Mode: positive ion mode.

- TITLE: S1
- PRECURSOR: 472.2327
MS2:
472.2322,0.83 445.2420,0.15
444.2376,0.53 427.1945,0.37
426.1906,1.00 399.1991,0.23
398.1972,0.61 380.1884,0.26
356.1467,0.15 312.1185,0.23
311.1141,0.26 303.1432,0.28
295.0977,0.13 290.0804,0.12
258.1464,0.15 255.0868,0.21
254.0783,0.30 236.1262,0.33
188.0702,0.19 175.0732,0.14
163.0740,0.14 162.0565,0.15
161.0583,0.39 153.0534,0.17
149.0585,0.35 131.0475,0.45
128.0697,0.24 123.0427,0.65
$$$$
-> Neutral losses: CO to 444.2376, C2H6O to 426.1906. Candidate ion formulas, none certain: C23H38NO7S+ (100% of fragment height). Elutes at 5.1 min.

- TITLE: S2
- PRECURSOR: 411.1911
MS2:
411.1904,0.22[precursor] 394.1638,0.33[C23H24NO5+ loss of NH3]
366.1513,0.13 365.1501,0.30
349.1265,0.23 348.1234,0.63[C21H18NO4+ loss of C2H9NO]
341.1242,0.11[C22H17N2O2+ loss of CH10O3] 337.1245,0.17
336.1219,1.00 330.1113,0.17[C21H16NO3+ loss of C2H11NO2]
323.1442,0.16 322.1433,0.85
321.1311,0.20 320.1263,0.50[C20H18NO3+ loss of C3H9NO2]
308.0860,0.13 307.0828,0.79
295.0836,0.18[C20H11N2O+ loss of C3H16O4] 279.0858,0.13
216.0652,0.16 212.1063,0.15[C14H14NO+ loss of C9H13NO4]
200.1062,0.42[C13H14NO+] 189.0511,0.13[C11H9O3+]
188.0692,0.18[C11H10NO2+] 173.0589,0.15[C11H9O2+]
163.0737,0.12[C10H11O2+] 161.0580,0.24[C10H9O2+]
160.0746,0.50[C10H10NO+] 123.0421,0.29
$$$$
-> Likely formula C23H26N2O5 ([M+H]+, ion C23H27N2O5+). Estimated probability 0.97. Elutes at 5.2 min.

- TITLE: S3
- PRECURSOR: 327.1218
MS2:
286.0845,0.07 267.0653,0.04[C16H11O4+ loss of C3H8O]
259.0576,0.06[C14H11O5+ loss of C5H8] 258.0880,0.03
257.0816,0.06 255.0665,0.04
243.0625,0.05[C14H11O4+ loss of C5H8O] 237.0938,0.04
227.0659,0.05[C14H11O3+ loss of C5H8O2] 221.0943,0.04[C16H13O+ loss of C3H6O4]
219.0780,0.07[C16H11O+ loss of C3H8O4] 211.0725,0.05[C14H11O2+ loss of C5H8O3]
203.0859,0.05 191.0811,0.03
179.0685,0.04 174.0610,0.07
173.0584,0.71[C11H9O2+ loss of C8H10O3] 161.0596,0.04
155.0594,0.03 153.0544,0.07[C8H9O3+ loss of C11H10O2]
147.0402,0.03 146.0688,0.05
145.0634,0.63[C10H9O+ loss of C9H10O4] 131.0459,0.08
124.0459,0.06 123.0425,1.00
117.0673,0.07[C9H9+] 105.0313,0.04[C7H5O+]
$$$$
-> Likely formula C19H18O5 ([M+H]+, ion C19H19O5+). Estimated probability 0.83. Elutes at 5.2 min.
Possible structures for C19H18O5 [M+H]+ (probability): 1,7-bis(3,4-dihydroxyphenyl)hepta-1,4-dien-3-one, O=C(C=CCCc1ccc(O)c(O)c1)C=Cc1ccc(O)c(O)c1 14%; not listed 86%

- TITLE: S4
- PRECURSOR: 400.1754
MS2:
398.1003,0.07 383.1687,0.21
382.1650,1.00[C22H24NO5+ loss of H2O] 341.1220,0.12
296.1275,0.22[C18H18NO3+ loss of C4H8O3] 260.1242,0.14
259.1204,0.47 234.1110,0.32[C13H16NO3+ loss of C9H10O3]
221.1036,0.06 217.1047,0.09
216.1002,0.63[C13H14NO2+ loss of C9H12O4] 200.1065,0.07[C13H14NO+]
188.1054,0.25[C12H14NO+] 186.0899,0.27[C12H12NO+]
175.0971,0.08 174.0887,0.09[C11H12NO+]
173.0824,0.13 172.0750,0.09[C11H10NO+]
160.0743,0.11[C10H10NO+] 150.0886,0.12[C9H12NO+]
149.0576,0.30[C9H9O2+] 148.0744,0.09[C9H10NO+]
147.0665,0.07 147.0456,0.06
146.0594,0.19[C9H8NO+] 131.0478,0.41
123.0423,0.34 103.0536,0.12[C8H7+]
$$$$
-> Tentative composition C22H26NO6+. Estimated probability 0.70. Elutes at 5.2 min.

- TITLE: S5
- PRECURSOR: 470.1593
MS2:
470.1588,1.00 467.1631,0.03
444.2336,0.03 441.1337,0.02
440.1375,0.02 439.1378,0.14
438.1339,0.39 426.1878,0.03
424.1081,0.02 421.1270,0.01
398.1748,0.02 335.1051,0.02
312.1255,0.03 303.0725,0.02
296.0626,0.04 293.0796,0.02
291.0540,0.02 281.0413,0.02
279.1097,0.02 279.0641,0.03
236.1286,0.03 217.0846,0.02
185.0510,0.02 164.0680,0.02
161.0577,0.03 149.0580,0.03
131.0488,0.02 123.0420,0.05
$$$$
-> Neutral losses: CH4O to 438.1339. Candidate ion formulas, none certain: C25H28NO6S+ (88% of fragment height). Elutes at 5.3 min.

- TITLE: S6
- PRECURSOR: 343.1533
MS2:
269.1150,0.08[C17H17O3+ loss of C3H6O2] 257.1107,0.11
256.1075,0.69 255.0987,0.47[C16H15O3+ loss of C4H8O2]
255.0618,0.10[C15H11O4+ loss of C5H12O] 254.0920,0.11
251.1060,0.08[C17H15O2+ loss of C3H8O3] 249.0906,0.08[C17H13O2+ loss of C3H10O3]
240.1078,0.14 239.1052,1.00[C16H15O2+ loss of C4H8O3]
238.0980,0.31 237.0905,0.15[C16H13O2+ loss of C4H10O3]
228.0736,0.22 227.0691,0.48[C14H11O3+ loss of C6H12O2]
213.0534,0.09[C13H9O3+ loss of C7H14O2] 212.0797,0.15
211.0743,0.68[C14H11O2+ loss of C6H12O3] 210.0654,0.26
209.0584,0.12[C14H9O2+ loss of C6H14O3] 199.0742,0.14[C13H11O2+ loss of C7H12O3]
182.0708,0.12 181.0614,0.19[C13H9O+ loss of C7H14O4]
161.0586,0.10[C10H9O2+ loss of C10H14O3] 159.0790,0.10[C11H11O+ loss of C9H12O4]
149.0589,0.10[C9H9O2+ loss of C11H14O3] 137.0583,0.08[C8H9O2+]
131.0470,0.14 123.0421,0.43
$$$$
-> Tentative composition C20H23O5+. Estimated probability 0.76. Elutes at 5.3 min.

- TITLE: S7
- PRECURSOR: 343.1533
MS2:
277.0844,0.15[C18H13O3+ loss of C2H10O2] 257.1111,0.13
256.1071,0.67 255.1005,0.54[C16H15O3+ loss of C4H8O2]
255.0645,0.18[C15H11O4+ loss of C5H12O] 254.0922,0.14
249.0887,0.20[C17H13O2+ loss of C3H10O3] 240.1093,0.14
239.1052,0.99[C16H15O2+ loss of C4H8O3] 238.0970,0.30
237.0920,0.16 231.0784,0.14[C17H11O+ loss of C3H12O4]
228.0751,0.18 227.0685,0.55[C14H11O3+ loss of C6H12O2]
226.0584,0.10 225.0535,0.13[C14H9O3+ loss of C6H14O2]
212.0779,0.17 211.0734,1.00[C14H11O2+ loss of C6H12O3]
210.0656,0.39 209.0584,0.12[C14H9O2+ loss of C6H14O3]
199.0730,0.13[C13H11O2+ loss of C7H12O3] 182.0698,0.14
181.0627,0.26[C13H9O+ loss of C7H14O4] 173.0579,0.15[C11H9O2+ loss of C9H14O3]
149.0589,0.22[C9H9O2+ loss of C11H14O3] 131.0465,0.28
123.0417,0.43 103.0537,0.16[C8H7+]
$$$$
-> Tentative composition C20H23O5+. Estimated probability 0.76. Elutes at 5.3 min.

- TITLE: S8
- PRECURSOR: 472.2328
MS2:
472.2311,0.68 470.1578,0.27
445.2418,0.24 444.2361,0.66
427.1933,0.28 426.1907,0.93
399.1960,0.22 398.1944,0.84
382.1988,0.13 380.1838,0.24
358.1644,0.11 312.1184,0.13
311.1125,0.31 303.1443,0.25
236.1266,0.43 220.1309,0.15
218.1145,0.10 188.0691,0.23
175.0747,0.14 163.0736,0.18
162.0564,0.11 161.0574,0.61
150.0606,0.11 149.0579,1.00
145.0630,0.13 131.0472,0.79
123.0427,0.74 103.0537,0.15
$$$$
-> Neutral losses: CO to 444.2361, C2H6O to 426.1907. Candidate ion formulas, none certain: C26H34NO7+ (92% of fragment height). Elutes at 5.4 min.

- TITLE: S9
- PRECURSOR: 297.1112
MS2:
295.0975,0.11 277.0847,0.08
268.0730,0.11 267.0603,0.09[C16H11O4+ loss of C2H6]
256.0724,0.17 255.0870,0.26
254.0577,0.10 253.0499,0.08
249.0875,0.12[C17H13O2+ loss of CH4O2] 238.0609,0.17
237.0532,0.10[C15H9O3+ loss of C3H8O] 234.0658,0.09
233.0930,0.14[C17H13O+ loss of CH2O2 + H2O] 227.0893,0.11
226.0832,0.12 226.0607,0.08
223.0742,0.10[C15H11O2+ loss of C3H6O2] 203.0844,0.08[C16H11+ loss of C2H6O4]
189.0876,0.23[C12H13O2+ loss of C6H4O2] 177.0892,0.49[C11H13O2+ loss of C7H4O2]
161.0578,0.10[C10H9O2+ loss of C8H8O2] 149.0571,0.24[C9H9O2+ loss of C9H8O2]
147.0779,0.15[C10H11O+ loss of C8H6O3] 147.0433,0.10[C9H7O2+ loss of C9H10O2]
137.0581,0.12[C8H9O2+ loss of C10H8O2] 131.0483,0.13
123.0420,1.00 119.0833,0.17[C9H11+ loss of C9H6O4]
$$$$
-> Tentative composition C18H17O4+. Estimated probability 0.84. Elutes at 5.4 min.

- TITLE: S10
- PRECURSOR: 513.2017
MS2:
513.2015,0.24[precursor] 497.1768,0.03
496.1745,0.09 470.1946,0.06
469.1861,0.03 468.1794,0.09
428.1440,0.03 374.1367,0.07
367.1542,0.03 366.1526,0.25
365.1494,1.00 349.1247,0.12
348.1223,0.45 347.1481,0.05[C19H23O6+ loss of C7H11NaO3]
346.1424,0.04 296.0916,0.04
294.1112,0.11 290.0801,0.04
282.1106,0.13 255.0878,0.05
254.0786,0.04 188.0731,0.04
187.0739,0.15[C12H11O2+] 160.0742,0.03
149.0583,0.16[C9H9O2+] 131.0473,0.17
123.0427,0.09 103.0526,0.04
$$$$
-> Likely formula C26H34O9 ([M+Na]+, ion C26H34NaO9+). A better scan would help confirm this. Estimated probability 0.76. Elutes at 5.4 min.

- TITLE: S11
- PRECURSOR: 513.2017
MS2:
513.2004,0.15[precursor] 496.1755,0.05
470.1945,0.04 468.1796,0.06
374.1396,0.04 367.1557,0.03
366.1521,0.25 365.1485,1.00
349.1258,0.14 348.1217,0.59
347.1499,0.04 346.1411,0.03
321.1333,0.03 296.0928,0.03
294.1116,0.06 291.0868,0.02
290.0800,0.06 282.1104,0.08
255.0862,0.04[C12H15O6+] 254.0793,0.02
253.0720,0.02 200.1058,0.03
188.0707,0.05 187.0739,0.10[C12H11O2+]
149.0580,0.20[C9H9O2+] 131.0475,0.20
123.0425,0.09 103.0527,0.06[C8H7+]
$$$$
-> Tentative composition C26H34NaO9+. A better scan would help confirm this. Estimated probability 0.68. Elutes at 5.5 min.

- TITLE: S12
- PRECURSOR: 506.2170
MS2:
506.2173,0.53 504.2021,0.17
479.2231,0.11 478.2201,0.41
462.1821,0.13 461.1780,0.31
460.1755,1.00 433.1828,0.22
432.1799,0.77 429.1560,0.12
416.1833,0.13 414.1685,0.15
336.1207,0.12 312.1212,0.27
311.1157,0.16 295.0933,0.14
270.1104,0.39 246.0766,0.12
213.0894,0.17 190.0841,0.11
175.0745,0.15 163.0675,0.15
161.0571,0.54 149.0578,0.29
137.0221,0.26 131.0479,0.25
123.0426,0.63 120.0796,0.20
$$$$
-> Probably not a sample metabolite as such: calcium adduct ion, CaC17H39N4O9Na+. Estimated probability 0.62. Elutes at 5.5 min.

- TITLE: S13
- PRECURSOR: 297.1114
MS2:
295.0978,0.09 279.0981,0.09[C18H15O3+ loss of H2O]
277.0834,0.14 261.0878,0.08[C18H13O2+ loss of 2 H2O]
256.0896,0.20 255.0885,0.75
254.0573,0.47 251.0691,0.06[C16H11O3+ loss of C2H6O]
249.0906,0.16[C17H13O2+ loss of CH4O2] 239.0678,0.10[C15H11O3+ loss of C3H6O]
238.0609,0.29 233.0942,0.20[C17H13O+ loss of CH2O2 + H2O]
231.0778,0.13[C17H11O+ loss of CH6O3] 227.0900,0.25
227.0679,0.12 226.0841,0.53
226.0624,0.54 218.0701,0.07
210.0666,0.17 209.0836,0.07
205.1002,0.07[C16H13+ loss of C2H4O4] 203.0846,0.20[C16H11+ loss of C2H6O4]
202.0763,0.09 200.1022,0.07
199.0974,0.09 157.0630,0.06[C11H9O+ loss of C7H8O3]
151.0752,0.09[C9H11O2+ loss of C9H6O2] 123.0426,1.00
$$$$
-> Tentative composition C18H17O4+. Estimated probability 0.86. Elutes at 5.5 min.
Possible structures for C18H16O4 [M+H]+ (probability): butantrone, CCCC(=O)C1c2cccc(O)c2C(=O)c2c(O)cccc21 33%; not listed 67%

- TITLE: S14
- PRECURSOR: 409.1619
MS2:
409.1610,1.00[precursor] 392.1486,0.02
366.1361,0.02 365.1342,0.04
364.1277,0.13 337.1119,0.01
325.1290,0.01 321.1109,0.01[C20H17O4+ loss of C2H9NaO2]
309.1208,0.01 308.1304,0.02
307.0874,0.01[C17H16NaO4+ loss of C5H10O2] 306.1041,0.01
294.1123,0.01 279.0879,0.02
267.0802,0.01 266.0594,0.01
215.0720,0.01 202.0854,0.01
190.0532,0.02 189.0507,0.22
184.0477,0.02 162.0572,0.01
161.0569,0.04 160.0755,0.03
149.0620,0.01 131.0479,0.01
115.0522,0.01
$$$$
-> Tentative composition C22H26NaO6+. Estimated probability 0.53. Elutes at 5.5 min.

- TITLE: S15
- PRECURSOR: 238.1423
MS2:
238.1416,0.09[precursor] 190.0712,0.04
179.1268,0.11 178.1213,1.00[C11H16NO+ loss of C2H4O2]
162.0897,0.04[C10H12NO+ loss of C3H8O2] 150.1242,0.05
149.0812,0.03 148.0736,0.17[C9H10NO+ loss of C4H10O2]
137.0952,0.05[C9H13O+ loss of C4H7NO2] 136.1111,0.30[C9H14N+ loss of C4H6O3]
136.0760,0.02 123.0418,0.02
121.0892,0.03 119.0839,0.06[C9H11+ loss of C4H9NO3]
109.1014,0.02 109.0626,0.09[C7H9O+ loss of C6H11NO2]
108.0792,0.05[C7H10N+ loss of C6H10O3] 107.0720,0.03
94.0653,0.02
$$$$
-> Likely formula C13H19NO3 ([M+H]+, ion C13H20NO3+). Estimated probability 0.85. Elutes at 5.5 min.

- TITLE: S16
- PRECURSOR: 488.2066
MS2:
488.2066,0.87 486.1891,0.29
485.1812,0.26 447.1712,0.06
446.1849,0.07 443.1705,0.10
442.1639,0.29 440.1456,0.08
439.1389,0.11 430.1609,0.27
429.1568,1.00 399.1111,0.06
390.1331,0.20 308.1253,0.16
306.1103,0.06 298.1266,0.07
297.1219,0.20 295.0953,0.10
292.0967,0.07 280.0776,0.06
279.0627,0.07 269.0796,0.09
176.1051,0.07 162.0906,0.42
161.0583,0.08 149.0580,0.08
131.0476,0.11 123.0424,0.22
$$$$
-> Neutral losses: C2H6O to 442.1639. Candidate ion formulas, none certain: C26H34NO6S+ (100% of fragment height). Elutes at 5.5 min.

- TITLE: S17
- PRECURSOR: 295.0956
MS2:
277.0850,0.51[C18H13O3+ loss of H2O] 267.0652,0.21[C16H11O4+ loss of C2H4]
260.0764,0.11 259.0731,0.38[C18H11O2+ loss of 2 H2O]
256.0917,0.14 255.0880,0.88
254.0573,0.19 250.0927,0.13
249.0894,0.66[C17H13O2+ loss of CH2O2] 235.0702,0.11[C16H11O2+ loss of C2H4O2]
234.0656,0.21 232.0836,0.19
231.0803,0.85[C17H11O+ loss of CH2O2 + H2O] 227.0927,0.32
226.0848,0.58 221.0959,0.37[C16H13O+ loss of C2H2O3]
221.0586,0.15[C15H9O2+ loss of C3H6O2] 210.0904,0.12
206.0700,0.14 204.0876,0.11
203.0840,0.83[C16H11+ loss of C2H4O4] 202.0755,0.47
199.0984,0.16 193.0999,0.22[C15H13+ loss of C3H2O4]
179.0850,0.12[C14H11+ loss of C4H4O4] 178.0763,0.25
147.0412,0.15[C9H7O2+ loss of C9H8O2] 123.0423,1.00
$$$$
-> Tentative composition C18H15O4+. Estimated probability 0.59. Elutes at 5.5 min.
Possible structures for C18H14O4 [M+H]+ (probability): 6a,7-dihydrobenzo[a]anthracene-3,4,9,10-tetrol, Oc1cc2c(cc1O)CC1C=Cc3c(ccc(O)c3O)C1=C2 14%; not listed 86%

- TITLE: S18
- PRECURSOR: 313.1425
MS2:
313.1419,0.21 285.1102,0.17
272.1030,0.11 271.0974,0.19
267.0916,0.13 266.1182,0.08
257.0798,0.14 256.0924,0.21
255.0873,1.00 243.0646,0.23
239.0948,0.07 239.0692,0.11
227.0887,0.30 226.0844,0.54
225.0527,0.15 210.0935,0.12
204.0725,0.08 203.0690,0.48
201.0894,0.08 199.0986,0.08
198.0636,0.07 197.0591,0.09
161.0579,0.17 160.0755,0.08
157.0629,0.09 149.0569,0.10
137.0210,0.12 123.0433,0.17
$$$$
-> Tentative composition C19H21O4+. Some main peaks are unassigned, so the spectrum may be mixed. Elutes at 5.6 min.

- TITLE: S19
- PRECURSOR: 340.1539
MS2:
340.1539,1.00[precursor] 310.1066,0.03[C18H16NO4+ loss of C2H6]
295.1089,0.06 294.1117,0.33[C18H16NO3+ loss of C2H6O]
293.1179,0.02 293.0786,0.04
282.1083,0.03[C17H16NO3+ loss of C3H6O] 277.0851,0.02[C18H13O3+ loss of C2H9NO]
266.1160,0.02[C17H16NO2+ loss of C3H6O2] 255.0896,0.02
255.0666,0.02 254.0775,0.10[C15H12NO3+ loss of C5H10O]
253.0717,0.07 252.1007,0.05[C16H14NO2+ loss of C4H8O2]
252.0646,0.03[C15H10NO3+ loss of C5H12O] 247.0723,0.03[C17H11O2+ loss of C3H11NO2]
228.0634,0.03[C13H10NO3+ loss of C7H12O] 219.0793,0.04[C16H11O+ loss of C4H11NO3]
203.0872,0.02 173.0594,0.07[C11H9O2+ loss of C9H13NO2]
161.0569,0.03[C10H9O2+ loss of C10H13NO2] 149.0574,0.02[C9H9O2+ loss of C11H13NO2]
147.0425,0.04[C9H7O2+ loss of C11H15NO2] 145.0623,0.05[C10H9O+ loss of C10H13NO3]
137.0597,0.03[C8H9O2+] 131.0511,0.02
123.0427,0.15 121.0625,0.03[C8H9O+]
$$$$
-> Likely formula C20H21NO4 ([M+H]+, ion C20H22NO4+). A better scan would help confirm this. Estimated probability 0.85. Elutes at 5.6 min.

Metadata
Source given for the study: food metagenome
Acquired on: maXis
Preparation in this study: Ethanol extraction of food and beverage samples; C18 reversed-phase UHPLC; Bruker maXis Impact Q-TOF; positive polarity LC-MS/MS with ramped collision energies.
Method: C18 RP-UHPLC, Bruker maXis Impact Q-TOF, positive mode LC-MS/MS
Material: food and beverage
Extract: ethanol
Title: Global Foodomics dataset 3500
Tags: food
Accession: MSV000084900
